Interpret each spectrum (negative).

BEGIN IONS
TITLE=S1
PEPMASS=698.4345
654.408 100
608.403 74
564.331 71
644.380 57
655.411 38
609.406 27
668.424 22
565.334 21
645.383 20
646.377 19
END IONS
Likely formula C32H57N5O8 ([M+CH3COO]-, ion C34H60N5O10-). This ion alone may not settle the call. Confidence 0.73.
Annotated peaks: 608.403 = C31H54N5O7- (loss of C3H6O3) | 644.380 = C34H52N4O8-• | 654.408 = C32H56N5O9- (loss of C2H4O) | 668.424 = C33H58N5O9- (loss of CH2O)

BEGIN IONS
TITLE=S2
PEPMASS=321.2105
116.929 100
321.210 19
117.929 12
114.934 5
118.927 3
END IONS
Tentative composition C16H33O4S-. This ion alone may not settle the call. Some main peaks are unassigned, so the spectrum may be mixed.

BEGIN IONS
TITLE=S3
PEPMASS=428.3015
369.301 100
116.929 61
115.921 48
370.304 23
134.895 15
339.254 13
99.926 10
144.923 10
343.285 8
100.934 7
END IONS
Tentative composition C23H42NO6-. Some main peaks are unassigned, so the spectrum may be mixed.

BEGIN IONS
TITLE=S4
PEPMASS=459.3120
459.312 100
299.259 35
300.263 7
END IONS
Composition C28H43O5-; not identified further. This scan alone may not settle the call. Confidence 0.92.
Annotated peaks: 299.259 = C18H35O3- | 459.312 = precursor

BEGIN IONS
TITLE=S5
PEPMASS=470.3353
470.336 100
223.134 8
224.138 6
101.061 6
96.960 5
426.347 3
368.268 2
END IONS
Composition C30H45O4-; not identified further. The selected precursor is its M+1 isotope peak.

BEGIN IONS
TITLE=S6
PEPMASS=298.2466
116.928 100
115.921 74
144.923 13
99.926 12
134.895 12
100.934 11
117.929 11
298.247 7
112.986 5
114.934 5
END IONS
Composition C18H33O3-; not identified further. The selected precursor is its M+1 isotope peak.

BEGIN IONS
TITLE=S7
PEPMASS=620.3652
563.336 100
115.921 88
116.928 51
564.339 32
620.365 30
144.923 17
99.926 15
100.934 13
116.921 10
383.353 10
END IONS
Composition C31H56O10P-; not identified further. The selected precursor is its M+1 isotope peak.

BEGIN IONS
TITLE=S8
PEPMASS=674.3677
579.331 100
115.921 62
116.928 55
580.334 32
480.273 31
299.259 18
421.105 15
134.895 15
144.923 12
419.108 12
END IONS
Composition C33H57NO11P-; not identified further. This scan alone may not settle the call.
